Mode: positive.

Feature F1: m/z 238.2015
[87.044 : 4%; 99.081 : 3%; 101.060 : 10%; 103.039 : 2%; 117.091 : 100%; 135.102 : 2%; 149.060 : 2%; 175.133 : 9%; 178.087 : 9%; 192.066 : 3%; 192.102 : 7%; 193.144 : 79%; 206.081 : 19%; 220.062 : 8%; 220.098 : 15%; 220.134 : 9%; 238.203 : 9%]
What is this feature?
Ion formula probably C11H28NO4+. Likely class: Organooxygen compounds. Confidence 0.67. It comes off at 195 s.
Fragment ions: m/z 238.203 C11H28NO4+ precursor; m/z 193.144 C9H21O4+ loss of C2H7N; m/z 175.133 C9H19O3+ loss of C2H9NO; m/z 117.091 C6H13O2+ loss of C5H15NO2; m/z 101.060 C5H9O2+ loss of C6H19NO2
Ranked candidates for C11H24O4 [M+NH4]+: 1-[1-(1-ethoxypropan-2-yloxy)propan-2-yloxy]propan-2-ol, CCOCC(C)OCC(C)OCC(C)O: 0.12; 3-[3-(3-ethoxypropoxy)propoxy]propan-1-ol, CCOCCCOCCCOCCCO: 0.05; not listed: 0.83

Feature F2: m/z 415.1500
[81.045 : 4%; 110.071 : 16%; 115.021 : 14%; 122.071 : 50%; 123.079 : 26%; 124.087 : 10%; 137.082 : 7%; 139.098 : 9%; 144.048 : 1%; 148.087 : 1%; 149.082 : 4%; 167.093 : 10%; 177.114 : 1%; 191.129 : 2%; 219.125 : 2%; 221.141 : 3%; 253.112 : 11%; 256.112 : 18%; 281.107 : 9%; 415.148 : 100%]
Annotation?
By mass alone: 167.093 C7H11N4O+, 149.082 C7H9N4+, 139.098 C6H11N4+, 137.082 C6H9N4+, 124.087 C6H10N3+, 122.071 C6H8N3+, 110.071 C5H8N3+, 81.045 C4H5N2+. It comes off at 174 s.

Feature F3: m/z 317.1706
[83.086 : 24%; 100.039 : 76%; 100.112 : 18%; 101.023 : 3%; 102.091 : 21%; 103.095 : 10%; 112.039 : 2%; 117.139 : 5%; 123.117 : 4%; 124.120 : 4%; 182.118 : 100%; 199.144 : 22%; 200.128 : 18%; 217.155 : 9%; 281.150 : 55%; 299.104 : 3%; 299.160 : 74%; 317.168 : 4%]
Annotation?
Likely O=C(O)CCC(=O)NCCCCCCNC(=O)CCC(=O)O (C14H24N2O6, [M+H]+). Likely class: Carboxylic acids and derivatives. Confidence 0.71. It comes off at 199 s.
Fragment ions: m/z 317.168 C14H25N2O6+ precursor; m/z 299.160 C14H23N2O5+ loss of H2O; m/z 281.150 C14H21N2O4+ loss of 2 H2O; m/z 217.155 C10H21N2O3+ from *NCCCCCCNC(=O)CCC(=O)O; m/z 200.128 C10H18NO3+ from *CCCCCCNC(=O)CCC(=O)O; m/z 199.144 C10H19N2O2+ loss of C4H6O4; m/z 182.118 C10H16NO2+ loss of C4H9NO4; m/z 117.139 C6H17N2+; m/z 102.091 C5H12NO+; m/z 100.112 C6H14N+; m/z 100.039 C4H6NO2+; m/z 83.086 C6H11+
Ranked candidates for C14H24N2O6 [M+H]+: O=C(O)CCC(=O)NCCCCCCNC(=O)CCC(=O)O: 0.71; not listed: 0.29

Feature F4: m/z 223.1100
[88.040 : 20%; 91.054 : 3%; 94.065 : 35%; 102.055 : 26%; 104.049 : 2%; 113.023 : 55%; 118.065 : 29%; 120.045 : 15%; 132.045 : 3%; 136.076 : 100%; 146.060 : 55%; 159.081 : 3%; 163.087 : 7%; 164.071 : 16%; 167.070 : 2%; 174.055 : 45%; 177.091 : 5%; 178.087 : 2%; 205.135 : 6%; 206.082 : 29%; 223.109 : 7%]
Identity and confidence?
By mass alone: 102.055 C4H8NO2+, 88.040 C3H6NO2+. It comes off at 181 s.

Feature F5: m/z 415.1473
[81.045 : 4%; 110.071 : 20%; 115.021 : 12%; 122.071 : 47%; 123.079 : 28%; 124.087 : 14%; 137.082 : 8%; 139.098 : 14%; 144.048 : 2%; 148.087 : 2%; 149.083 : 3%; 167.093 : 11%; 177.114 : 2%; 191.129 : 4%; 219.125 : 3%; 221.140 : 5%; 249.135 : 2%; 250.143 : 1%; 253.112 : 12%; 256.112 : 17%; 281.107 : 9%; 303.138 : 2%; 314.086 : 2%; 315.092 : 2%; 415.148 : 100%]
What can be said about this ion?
By mass alone: 167.093 C7H11N4O+, 149.083 C7H9N4+, 139.098 C6H11N4+, 137.082 C6H9N4+, 124.087 C6H10N3+, 122.071 C6H8N3+, 110.071 C5H8N3+, 81.045 C4H5N2+. Tentative formulas, best first: C17H27N4O4S2+ (score 0.41, explains 100%). It comes off at 192 s.

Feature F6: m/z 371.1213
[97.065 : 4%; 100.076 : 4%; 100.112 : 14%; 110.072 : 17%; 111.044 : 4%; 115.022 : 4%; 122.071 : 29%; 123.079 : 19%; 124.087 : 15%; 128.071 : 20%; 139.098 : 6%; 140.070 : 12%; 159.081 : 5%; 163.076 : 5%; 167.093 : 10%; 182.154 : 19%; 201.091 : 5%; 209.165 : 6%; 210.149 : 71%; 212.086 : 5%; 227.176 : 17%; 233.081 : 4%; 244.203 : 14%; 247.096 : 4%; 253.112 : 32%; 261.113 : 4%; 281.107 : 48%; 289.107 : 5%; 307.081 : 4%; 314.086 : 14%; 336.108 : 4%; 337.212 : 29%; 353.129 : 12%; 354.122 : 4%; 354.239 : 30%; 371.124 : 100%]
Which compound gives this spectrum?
By mass alone: 167.093 C7H11N4O+, 139.098 C6H11N4+, 128.071 C6H10NO2+, 124.087 C6H10N3+, 122.071 C6H8N3+, 111.044 C6H7O2+, 110.072 C5H8N3+, 100.112 C6H14N+, 100.076 C5H10NO+, 97.065 C6H9O+. It comes off at 177 s.

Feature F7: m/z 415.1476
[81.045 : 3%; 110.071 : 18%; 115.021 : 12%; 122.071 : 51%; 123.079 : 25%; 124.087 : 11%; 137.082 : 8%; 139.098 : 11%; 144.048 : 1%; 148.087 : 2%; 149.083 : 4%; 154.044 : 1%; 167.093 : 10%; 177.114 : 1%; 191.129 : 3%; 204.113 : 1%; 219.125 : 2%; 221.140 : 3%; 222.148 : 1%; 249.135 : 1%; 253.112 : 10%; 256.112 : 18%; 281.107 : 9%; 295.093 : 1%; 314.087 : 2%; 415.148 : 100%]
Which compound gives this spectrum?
By mass alone: 167.093 C7H11N4O+, 149.083 C7H9N4+, 139.098 C6H11N4+, 137.082 C6H9N4+, 124.087 C6H10N3+, 122.071 C6H8N3+, 110.071 C5H8N3+, 81.045 C4H5N2+. Tentative formulas, best first: C17H27N4O4S2+ (score 0.18, explains 100%). It comes off at 180 s.

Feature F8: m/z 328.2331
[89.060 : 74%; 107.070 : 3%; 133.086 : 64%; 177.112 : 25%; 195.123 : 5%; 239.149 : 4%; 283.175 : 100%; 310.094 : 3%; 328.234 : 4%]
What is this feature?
Tentatively CCOCCOCCOCCOCCOCCOCCO (C14H30O7, [M+NH4]+). Likely class: Organooxygen compounds. Confidence 0.63. It comes off at 168 s.
Fragment ions: m/z 328.234 C14H34NO7+ precursor; m/z 283.175 C12H27O7+ loss of C2H7N; m/z 195.123 C8H19O5+ loss of C6H15NO2; m/z 177.112 C8H17O4+ loss of C6H17NO3; m/z 133.086 C6H13O3+ loss of C8H21NO4; m/z 89.060 C4H9O2+
Ranked candidates for C14H30O7 [M+NH4]+: CCOCCOCCOCCOCCOCCOCCO: 0.63; not listed: 0.37

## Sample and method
Organism: Pseudo-nitzschia subpacifica
Instrument: Q-Exactive
Preparation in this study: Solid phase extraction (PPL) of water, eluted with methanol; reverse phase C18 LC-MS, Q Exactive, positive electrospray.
Material: culture dissolved organic matter
Extract: unfiltered
Title: Pseudonitzschia Metabolomes
MassIVE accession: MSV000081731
